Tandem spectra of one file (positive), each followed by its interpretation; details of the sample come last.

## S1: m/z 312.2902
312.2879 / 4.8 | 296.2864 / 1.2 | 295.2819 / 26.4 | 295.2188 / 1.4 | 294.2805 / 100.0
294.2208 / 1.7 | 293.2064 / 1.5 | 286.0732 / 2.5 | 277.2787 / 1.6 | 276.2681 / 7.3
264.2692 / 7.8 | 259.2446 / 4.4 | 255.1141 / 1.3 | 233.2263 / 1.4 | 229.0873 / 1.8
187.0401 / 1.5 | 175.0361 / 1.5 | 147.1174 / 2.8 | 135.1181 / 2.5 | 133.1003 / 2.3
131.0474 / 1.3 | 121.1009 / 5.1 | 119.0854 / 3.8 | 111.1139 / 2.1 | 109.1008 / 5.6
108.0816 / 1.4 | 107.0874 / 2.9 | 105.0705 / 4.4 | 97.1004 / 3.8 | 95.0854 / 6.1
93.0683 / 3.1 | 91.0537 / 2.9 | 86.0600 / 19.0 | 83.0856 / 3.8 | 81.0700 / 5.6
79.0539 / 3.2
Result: The ion is C19H38NO2+. Eluted at 387 s.

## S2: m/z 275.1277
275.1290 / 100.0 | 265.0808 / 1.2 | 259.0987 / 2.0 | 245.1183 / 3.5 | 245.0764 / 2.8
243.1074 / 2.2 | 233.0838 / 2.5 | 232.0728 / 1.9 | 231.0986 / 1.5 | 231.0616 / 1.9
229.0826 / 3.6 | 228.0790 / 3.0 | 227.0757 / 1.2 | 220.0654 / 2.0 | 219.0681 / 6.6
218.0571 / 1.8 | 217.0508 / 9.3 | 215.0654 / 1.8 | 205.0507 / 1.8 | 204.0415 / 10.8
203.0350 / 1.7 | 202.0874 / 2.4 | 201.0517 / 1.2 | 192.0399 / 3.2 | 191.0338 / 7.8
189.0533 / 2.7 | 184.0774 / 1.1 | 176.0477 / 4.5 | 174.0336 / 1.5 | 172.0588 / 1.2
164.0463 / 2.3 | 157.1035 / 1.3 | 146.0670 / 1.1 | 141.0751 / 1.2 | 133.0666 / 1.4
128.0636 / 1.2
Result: Ion C16H19O4+, likely [M+H]+ of C16H18O4; structure open. Eluted at 394 s.

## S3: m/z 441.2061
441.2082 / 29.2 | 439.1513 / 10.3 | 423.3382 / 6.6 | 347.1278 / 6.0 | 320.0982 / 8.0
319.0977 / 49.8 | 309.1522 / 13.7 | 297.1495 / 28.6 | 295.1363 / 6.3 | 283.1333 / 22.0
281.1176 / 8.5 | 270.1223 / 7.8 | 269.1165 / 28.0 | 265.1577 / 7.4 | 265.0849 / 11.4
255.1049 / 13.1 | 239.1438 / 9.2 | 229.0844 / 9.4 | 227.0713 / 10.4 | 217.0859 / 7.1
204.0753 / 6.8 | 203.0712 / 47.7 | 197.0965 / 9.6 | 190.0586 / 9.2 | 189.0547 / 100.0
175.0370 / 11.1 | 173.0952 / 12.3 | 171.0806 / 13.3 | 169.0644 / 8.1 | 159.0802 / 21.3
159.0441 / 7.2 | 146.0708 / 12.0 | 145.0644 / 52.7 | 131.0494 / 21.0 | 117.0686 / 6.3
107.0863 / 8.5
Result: Probably not a sample metabolite as such: calcium adduct ion, CaC17H39NO7S+. Eluted at 401 s.

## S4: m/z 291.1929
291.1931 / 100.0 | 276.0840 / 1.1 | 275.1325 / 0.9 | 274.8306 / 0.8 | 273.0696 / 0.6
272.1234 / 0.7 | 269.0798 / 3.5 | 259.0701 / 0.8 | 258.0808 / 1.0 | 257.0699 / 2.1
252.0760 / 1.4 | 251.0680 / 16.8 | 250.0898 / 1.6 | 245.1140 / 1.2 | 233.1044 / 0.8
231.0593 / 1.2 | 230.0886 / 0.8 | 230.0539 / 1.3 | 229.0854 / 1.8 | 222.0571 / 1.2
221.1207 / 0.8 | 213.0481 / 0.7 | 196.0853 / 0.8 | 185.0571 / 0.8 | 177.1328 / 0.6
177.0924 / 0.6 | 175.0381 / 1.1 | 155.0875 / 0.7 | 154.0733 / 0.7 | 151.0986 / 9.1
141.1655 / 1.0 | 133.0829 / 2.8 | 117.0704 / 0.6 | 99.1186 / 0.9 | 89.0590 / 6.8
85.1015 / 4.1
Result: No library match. No confident formula. Small ions: 89.0590 C4H9O2+, 85.1015 C6H13+. Eluted at 405 s.

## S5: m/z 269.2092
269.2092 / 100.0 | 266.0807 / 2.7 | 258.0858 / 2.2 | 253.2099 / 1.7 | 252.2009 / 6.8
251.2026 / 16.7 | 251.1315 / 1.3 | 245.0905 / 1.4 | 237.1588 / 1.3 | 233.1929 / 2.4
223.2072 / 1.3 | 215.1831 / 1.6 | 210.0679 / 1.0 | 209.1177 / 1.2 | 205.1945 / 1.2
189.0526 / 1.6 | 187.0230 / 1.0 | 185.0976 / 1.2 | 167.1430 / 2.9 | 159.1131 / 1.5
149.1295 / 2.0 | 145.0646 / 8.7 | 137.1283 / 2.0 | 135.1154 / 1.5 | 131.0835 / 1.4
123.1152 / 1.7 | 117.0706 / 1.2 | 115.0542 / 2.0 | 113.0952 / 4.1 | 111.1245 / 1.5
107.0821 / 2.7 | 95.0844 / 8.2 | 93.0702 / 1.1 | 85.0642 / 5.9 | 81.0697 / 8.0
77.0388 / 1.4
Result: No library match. No confident formula. Small ions: 167.1430 C11H19O+, 81.0697 C6H9+. Eluted at 405 s.

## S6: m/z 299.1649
299.1652 / 15.3 "precursor" | 297.1802 / 2.1 | 287.0789 / 2.8 | 286.0644 / 1.3 | 283.0996 / 1.0
272.0521 / 1.3 | 265.0860 / 1.1 | 243.1008 / 7.7 "C15H15O3+ loss of C4H8" | 231.1018 / 2.2 | 230.0936 / 1.1
229.0845 / 6.4 | 229.0363 / 1.6 | 218.0850 / 1.6 | 217.0882 / 23.6 | 215.0691 / 1.1
203.0711 / 8.9 "C12H11O3+ loss of C7H12" | 201.0541 / 1.7 | 190.0614 / 2.3 | 189.0560 / 9.1 | 187.0386 / 1.3
177.0472 / 1.6 | 176.0429 / 11.3 | 175.0395 / 100.0 "C10H7O3+" | 161.1336 / 3.8 | 159.0412 / 1.1
148.0470 / 1.2 | 147.0450 / 10.5 "C9H7O2+" | 145.0634 / 1.2 | 135.1184 / 1.3 | 135.0815 / 1.1
131.0511 / 1.5 | 123.1178 / 3.4 | 119.0500 / 3.2
Result: Ion C19H23O3+, likely [M+H]+ of C19H22O3; structure open. A better scan would help confirm this. Eluted at 413 s.

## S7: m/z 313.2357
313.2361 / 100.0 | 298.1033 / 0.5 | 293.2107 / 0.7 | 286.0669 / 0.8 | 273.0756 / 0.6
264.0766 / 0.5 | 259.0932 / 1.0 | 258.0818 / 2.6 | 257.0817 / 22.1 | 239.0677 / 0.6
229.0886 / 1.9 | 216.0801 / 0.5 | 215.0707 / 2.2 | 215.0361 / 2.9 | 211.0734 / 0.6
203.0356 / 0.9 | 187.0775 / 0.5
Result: Best ion formula, uncertain: C16H34NaO4+. Another ion of the same compound would help confirm this. Eluted at 416 s.

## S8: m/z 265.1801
265.1801 / 100.0 "precursor" | 205.1630 / 0.5 | 196.1135 / 0.9 | 195.0981 / 1.0 | 194.0937 / 11.9 "C11H14O3+•"
193.0861 / 3.6 "C11H13O3+ loss of C5H12" | 191.1052 / 1.1 | 182.0936 / 0.6 | 181.0894 / 1.8 | 180.0779 / 1.0
179.0698 / 1.9 "C10H11O3+ loss of C6H14" | 177.0916 / 2.7 "C11H13O2+ loss of C5H12O" | 167.0700 / 3.1 "C9H11O3+ loss of C7H14" | 163.0760 / 0.9 "C10H11O2+" | 162.0631 / 0.7
161.0604 / 1.1 | 159.0835 / 0.9 | 155.0692 / 0.9 "C8H11O3+" | 154.0589 / 1.0 | 153.0558 / 0.6
149.1335 / 0.6 | 149.0962 / 0.9 "C10H13O+" | 149.0622 / 1.3 | 137.0596 / 1.5 "C8H9O2+" | 135.0766 / 1.4
135.0447 / 0.8 "C8H7O2+" | 131.0859 / 0.8 "C10H11+" | 123.0426 / 0.5 | 121.1007 / 0.8 "C9H13+" | 121.0630 / 1.2
117.0699 / 1.4 "C9H9+" | 109.1003 / 0.6 "C8H13+" | 107.0850 / 0.6 "C8H11+" | 107.0517 / 0.6 | 101.0228 / 1.2 "C4H5O3+"
95.0861 / 1.3 "C7H11+"
Result: Ion C16H25O3+, likely [M+H]+ of C16H24O3; structure open. Eluted at 423 s.
Possible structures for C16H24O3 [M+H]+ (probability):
- Fusolanone A, CCC(C)CC(C)C=C(C)c1cc(=O)cc(OC)o1: 10%
- something else: 90%

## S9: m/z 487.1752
487.1750 / 13.4 "precursor" | 485.1991 / 7.0 | 485.1579 / 5.4 | 484.2083 / 3.8 | 471.1781 / 4.6
470.1572 / 3.6 | 432.1170 / 3.3 | 431.1107 / 12.4 "C25H19O7+ loss of C4H8" | 377.1040 / 8.8 | 309.1505 / 6.9
283.1309 / 3.1 | 273.0640 / 5.0 | 272.0549 / 11.1 | 269.1182 / 3.1 | 260.0990 / 4.8
259.0973 / 23.9 "C15H15O4+" | 253.0863 / 9.2 "C16H13O3+" | 248.1298 / 4.3 | 246.0852 / 10.9 | 245.0815 / 100.0 "C14H13O4+"
244.1057 / 14.5 | 244.0600 / 9.0 | 243.1017 / 77.6 "C15H15O3+" | 217.0484 / 4.0 | 203.0714 / 8.6
203.0331 / 7.2 "C11H7O4+" | 201.0545 / 8.0 "C12H9O3+" | 191.0342 / 6.3 "C10H7O4+" | 189.0548 / 37.1 "C11H9O3+" | 187.0399 / 7.6
180.0670 / 7.7 | 175.0391 / 11.5 "C10H7O3+" | 159.0435 / 4.0 | 147.0430 / 3.7 | 131.0486 / 9.2 "C9H7O+"
109.1018 / 4.4 "C8H13+"
Result: Ion C29H27O7+, likely [M+H]+ of C29H26O7; structure open. Eluted at 430 s.

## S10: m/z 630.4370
630.4376 / 100.0 "precursor" | 614.4285 / 2.7 | 613.4330 / 12.4 "C37H59NO6+•" | 612.4265 / 31.2 "C37H58NO6+ loss of H2O" | 535.3794 / 2.0 "C35H51O4+ loss of C2H9NO3"
510.3651 / 3.1 | 492.3489 / 4.3 | 474.3363 / 2.3 | 433.3112 / 3.3 | 333.2035 / 4.9
330.1767 / 2.7 | 329.1718 / 20.7 | 295.2430 / 4.7 "C22H31+" | 285.2572 / 1.9 "C21H33+" | 215.1798 / 1.9 "C16H23+"
201.1642 / 3.9 "C15H21+" | 198.1106 / 2.5 | 189.1635 / 3.4 "C14H21+" | 187.1473 / 3.8 "C14H19+" | 185.1330 / 3.6 "C14H17+"
177.1269 / 2.2 "C12H17O+" | 173.1317 / 2.2 "C13H17+" | 161.1323 / 2.3 "C12H17+" | 159.1167 / 3.5 "C12H15+" | 149.1331 / 2.6 "C11H17+"
147.1154 / 2.7 | 145.1003 / 3.7 "C11H13+" | 137.1318 / 3.0 "C10H17+" | 135.1169 / 7.4 "C10H15+" | 133.1006 / 3.9 "C10H13+"
131.0865 / 2.0 | 121.1014 / 3.0 "C9H13+" | 119.0836 / 1.9 | 116.0700 / 3.2 "C5H10NO2+" | 109.1015 / 1.9 "C8H13+"
107.0848 / 2.8 "C8H11+"
Result: Best ion formula, uncertain: C37H60NO7+. Another ion of the same compound would help confirm this. Eluted at 433 s.

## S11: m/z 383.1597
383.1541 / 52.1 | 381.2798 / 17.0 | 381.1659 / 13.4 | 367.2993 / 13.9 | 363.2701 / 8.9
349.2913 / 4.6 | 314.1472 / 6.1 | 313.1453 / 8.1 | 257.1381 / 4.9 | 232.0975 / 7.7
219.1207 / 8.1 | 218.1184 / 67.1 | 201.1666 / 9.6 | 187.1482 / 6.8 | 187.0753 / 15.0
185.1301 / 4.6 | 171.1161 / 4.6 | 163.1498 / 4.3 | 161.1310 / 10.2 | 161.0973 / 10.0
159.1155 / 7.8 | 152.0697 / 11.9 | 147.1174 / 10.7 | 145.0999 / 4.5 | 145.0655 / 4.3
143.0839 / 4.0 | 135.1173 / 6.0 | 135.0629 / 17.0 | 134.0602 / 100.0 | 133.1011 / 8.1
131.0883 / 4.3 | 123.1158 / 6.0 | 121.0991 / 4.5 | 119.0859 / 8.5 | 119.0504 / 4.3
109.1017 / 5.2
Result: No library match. No confident formula. Small ions: 147.1174 C11H15+, 135.1173 C10H15+, 133.1011 C10H13+, 119.0859 C9H11+, 109.1017 C8H13+. Eluted at 435 s.

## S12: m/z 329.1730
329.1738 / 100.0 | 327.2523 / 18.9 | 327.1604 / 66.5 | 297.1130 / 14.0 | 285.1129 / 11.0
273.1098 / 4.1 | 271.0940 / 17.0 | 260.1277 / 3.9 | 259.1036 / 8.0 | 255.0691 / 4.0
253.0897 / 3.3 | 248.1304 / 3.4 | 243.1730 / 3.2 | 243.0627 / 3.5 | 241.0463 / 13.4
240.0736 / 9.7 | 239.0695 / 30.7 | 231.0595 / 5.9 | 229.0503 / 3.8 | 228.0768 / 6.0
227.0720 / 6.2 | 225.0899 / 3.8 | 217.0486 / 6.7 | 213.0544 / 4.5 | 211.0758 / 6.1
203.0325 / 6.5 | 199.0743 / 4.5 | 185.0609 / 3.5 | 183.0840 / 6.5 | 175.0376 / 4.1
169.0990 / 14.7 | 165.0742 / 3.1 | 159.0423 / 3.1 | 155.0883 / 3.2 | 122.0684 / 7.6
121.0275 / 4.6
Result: Best ion formula, uncertain: C20H25O4+. A better scan would help confirm this. Eluted at 435 s.

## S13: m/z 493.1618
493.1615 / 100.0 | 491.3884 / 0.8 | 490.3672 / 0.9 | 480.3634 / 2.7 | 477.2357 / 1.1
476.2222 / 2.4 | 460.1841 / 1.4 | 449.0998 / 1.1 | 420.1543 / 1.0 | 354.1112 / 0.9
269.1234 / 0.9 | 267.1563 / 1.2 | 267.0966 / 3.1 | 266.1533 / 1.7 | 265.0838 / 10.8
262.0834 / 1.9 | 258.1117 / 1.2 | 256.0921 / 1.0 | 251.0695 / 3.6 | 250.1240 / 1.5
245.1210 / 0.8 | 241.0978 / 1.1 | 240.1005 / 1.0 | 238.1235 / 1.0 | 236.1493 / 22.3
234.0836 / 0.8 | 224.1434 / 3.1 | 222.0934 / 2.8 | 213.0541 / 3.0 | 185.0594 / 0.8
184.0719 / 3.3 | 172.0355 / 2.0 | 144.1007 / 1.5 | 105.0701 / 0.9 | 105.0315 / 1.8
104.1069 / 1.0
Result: Best ion formula, uncertain: C29H26NaO6+. A better scan would help confirm this. Eluted at 437 s.

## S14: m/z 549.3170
549.3174 / 100.0 "precursor" | 547.3806 / 26.9 | 547.2422 / 3.3 | 546.3542 / 4.9 | 535.3802 / 7.3
490.2966 / 3.6 | 489.2982 / 20.9 "C30H42NaO4+ loss of C2H4O2" | 451.3192 / 19.7 | 433.3105 / 20.3 "C30H41O2+" | 415.2979 / 5.0
297.1848 / 3.3 "C20H25O2+" | 295.2421 / 3.4 "C22H31+" | 269.1866 / 3.1 "C17H26NaO+" | 215.1448 / 3.3 | 201.1619 / 5.8
197.1318 / 4.4 "C15H17+" | 195.1186 / 3.2 | 189.1621 / 4.8 | 189.0542 / 3.6 "C11H9O3+" | 187.1511 / 7.7
185.1309 / 9.1 | 184.0725 / 2.8 "C9H12O4+•" | 183.1186 / 4.1 | 173.1331 / 7.7 "C13H17+" | 171.1181 / 5.0
163.1459 / 3.5 | 159.1169 / 7.5 "C12H15+" | 157.1021 / 6.2 | 147.1156 / 3.8 | 145.1002 / 10.3 "C11H13+"
135.1165 / 8.1 "C10H15+" | 131.0858 / 4.3 "C10H11+" | 121.1001 / 4.9 | 119.0848 / 7.3 "C9H11+" | 109.0997 / 3.4
107.0841 / 6.6
Result: Best ion formula, uncertain: C32H46NaO6+. Eluted at 438 s.

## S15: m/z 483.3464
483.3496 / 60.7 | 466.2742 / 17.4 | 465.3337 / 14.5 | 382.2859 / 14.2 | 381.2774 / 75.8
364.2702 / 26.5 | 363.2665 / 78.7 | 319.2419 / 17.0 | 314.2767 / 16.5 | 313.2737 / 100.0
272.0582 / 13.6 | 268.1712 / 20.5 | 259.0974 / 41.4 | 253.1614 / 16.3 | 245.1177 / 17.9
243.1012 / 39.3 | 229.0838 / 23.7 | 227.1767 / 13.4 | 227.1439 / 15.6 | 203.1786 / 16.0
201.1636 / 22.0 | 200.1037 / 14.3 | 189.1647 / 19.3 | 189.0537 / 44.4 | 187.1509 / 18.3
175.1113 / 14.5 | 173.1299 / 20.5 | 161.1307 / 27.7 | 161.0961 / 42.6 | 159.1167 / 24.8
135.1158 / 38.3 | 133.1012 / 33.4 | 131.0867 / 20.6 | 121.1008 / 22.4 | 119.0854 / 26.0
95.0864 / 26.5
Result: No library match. Tentative formulas, best first: C29H48NaO4+ 0.15. Neutral losses: H2O to 465.3337. Small ions: 159.1167 C12H15+, 133.1012 C10H13+, 121.1008 C9H13+, 119.0854 C9H11+. Eluted at 439 s.

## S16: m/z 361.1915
361.1881 / 3.2 "precursor" | 359.2122 / 9.1 | 358.1784 / 2.8 | 347.1877 / 3.5 | 341.2057 / 3.9
335.0126 / 2.7 | 298.1297 / 3.3 | 291.0573 / 3.0 | 281.1552 / 2.6 | 275.1967 / 3.3
259.1716 / 8.1 | 257.1414 / 4.7 | 255.1750 / 2.8 | 252.2684 / 3.5 | 248.0960 / 3.0
247.0841 / 3.0 | 241.1431 / 10.7 | 240.1392 / 100.0 "C16H18NO+" | 239.1340 / 3.8 | 223.1328 / 6.4
222.1264 / 10.3 | 220.1187 / 2.7 | 219.0609 / 7.3 | 213.0753 / 3.0 | 203.1835 / 5.3
197.0553 / 2.7 | 176.0783 / 2.7 | 159.1174 / 3.3 | 157.0646 / 2.7 | 146.1057 / 2.6
119.0854 / 7.3 "C9H11+" | 119.0662 / 2.6 | 105.0690 / 44.8 "C8H9+" | 105.0358 / 5.1 | 85.0669 / 2.7
81.0687 / 3.5
Result: Ion C23H25N2O2+, likely [M+H]+ of C23H24N2O2; structure open. Eluted at 443 s.

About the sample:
Sample origin: Citrus sinensis
Instrument: maXis 4G
Preparation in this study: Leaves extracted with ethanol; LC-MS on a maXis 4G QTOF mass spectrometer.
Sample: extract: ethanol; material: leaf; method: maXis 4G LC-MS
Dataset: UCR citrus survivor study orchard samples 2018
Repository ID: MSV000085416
